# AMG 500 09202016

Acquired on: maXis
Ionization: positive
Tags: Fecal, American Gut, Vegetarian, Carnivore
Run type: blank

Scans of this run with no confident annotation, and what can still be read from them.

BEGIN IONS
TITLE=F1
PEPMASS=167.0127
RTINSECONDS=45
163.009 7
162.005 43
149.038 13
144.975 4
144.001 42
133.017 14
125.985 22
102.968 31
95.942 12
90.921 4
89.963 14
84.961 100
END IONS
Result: Likely inorganic or metal-containing ion. Confidence 0.80.

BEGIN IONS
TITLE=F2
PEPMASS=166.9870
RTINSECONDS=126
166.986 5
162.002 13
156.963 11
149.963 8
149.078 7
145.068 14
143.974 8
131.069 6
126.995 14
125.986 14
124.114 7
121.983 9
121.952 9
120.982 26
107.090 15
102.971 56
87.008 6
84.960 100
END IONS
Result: Likely inorganic or metal-containing ion. Confidence 0.80.

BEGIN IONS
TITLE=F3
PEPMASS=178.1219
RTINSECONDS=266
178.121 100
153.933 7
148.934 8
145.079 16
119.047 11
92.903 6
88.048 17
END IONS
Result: Ion formula probably C11H16NO+. A better scan would help confirm this.

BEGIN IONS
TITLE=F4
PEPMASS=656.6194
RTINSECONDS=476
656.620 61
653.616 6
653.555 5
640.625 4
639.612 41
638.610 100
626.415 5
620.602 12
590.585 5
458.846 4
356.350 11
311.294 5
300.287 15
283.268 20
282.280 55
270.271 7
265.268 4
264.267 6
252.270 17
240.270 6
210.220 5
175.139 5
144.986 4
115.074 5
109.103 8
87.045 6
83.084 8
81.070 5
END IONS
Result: Ion C40H82NO5+, likely [M+H]+ of C40H81NO5; structure open. Confidence 0.99.
Fragment ions: 656.620: C40H82NO5+ precursor | 638.610: C40H80NO4+ loss of H2O | 590.585: C39H76NO2+ loss of CH6O3 | 356.350: C22H46NO2+ | 311.294: C20H39O2+ | 282.280: C18H36NO+ | 264.267: C18H34N+ | 252.270: C17H34N+ | 210.220: C14H28N+ | 115.074: C6H11O2+ | 81.070: C6H9+

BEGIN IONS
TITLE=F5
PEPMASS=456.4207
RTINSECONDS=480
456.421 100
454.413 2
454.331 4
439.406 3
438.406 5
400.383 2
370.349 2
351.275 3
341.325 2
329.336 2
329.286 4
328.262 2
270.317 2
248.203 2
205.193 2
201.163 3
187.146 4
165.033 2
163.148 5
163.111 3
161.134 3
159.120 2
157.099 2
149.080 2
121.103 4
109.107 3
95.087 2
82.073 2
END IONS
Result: Ion formula probably C31H54NO+.

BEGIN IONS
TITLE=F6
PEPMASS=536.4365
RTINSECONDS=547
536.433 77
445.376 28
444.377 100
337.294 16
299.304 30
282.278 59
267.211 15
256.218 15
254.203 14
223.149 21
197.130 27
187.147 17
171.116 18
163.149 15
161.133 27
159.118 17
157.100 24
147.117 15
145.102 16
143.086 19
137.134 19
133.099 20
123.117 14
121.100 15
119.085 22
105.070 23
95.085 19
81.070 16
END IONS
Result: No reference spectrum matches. No confident formula.

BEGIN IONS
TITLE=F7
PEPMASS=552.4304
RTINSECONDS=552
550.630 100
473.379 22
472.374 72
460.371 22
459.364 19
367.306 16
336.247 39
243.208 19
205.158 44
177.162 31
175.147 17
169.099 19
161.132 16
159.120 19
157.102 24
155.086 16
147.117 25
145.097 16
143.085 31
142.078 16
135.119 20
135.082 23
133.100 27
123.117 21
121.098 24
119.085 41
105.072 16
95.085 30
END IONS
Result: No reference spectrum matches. No confident formula.

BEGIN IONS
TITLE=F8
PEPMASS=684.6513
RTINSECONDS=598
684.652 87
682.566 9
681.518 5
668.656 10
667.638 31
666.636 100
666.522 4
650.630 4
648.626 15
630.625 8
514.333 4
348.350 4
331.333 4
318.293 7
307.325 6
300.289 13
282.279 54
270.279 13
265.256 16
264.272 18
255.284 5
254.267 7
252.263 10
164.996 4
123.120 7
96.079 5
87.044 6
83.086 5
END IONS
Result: Ion C42H86NO5+, likely [M+H]+ of C42H85NO5; structure open. Likely class: Sphingolipids. Confidence 0.93.
Fragment ions: 684.652: C42H86NO5+ precursor | 666.636: C42H84NO4+ loss of H2O | 648.626: C42H82NO3+ loss of 2 H2O | 331.333: C24H43+ | 300.289: C18H38NO2+ | 282.279: C18H36NO+ | 270.279: C17H36NO+ | 87.044: C4H7O2+ | 83.086: C6H11+

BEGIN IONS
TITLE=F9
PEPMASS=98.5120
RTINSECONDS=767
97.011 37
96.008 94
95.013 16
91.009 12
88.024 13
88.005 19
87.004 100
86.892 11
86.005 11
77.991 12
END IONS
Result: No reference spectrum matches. No confident formula.
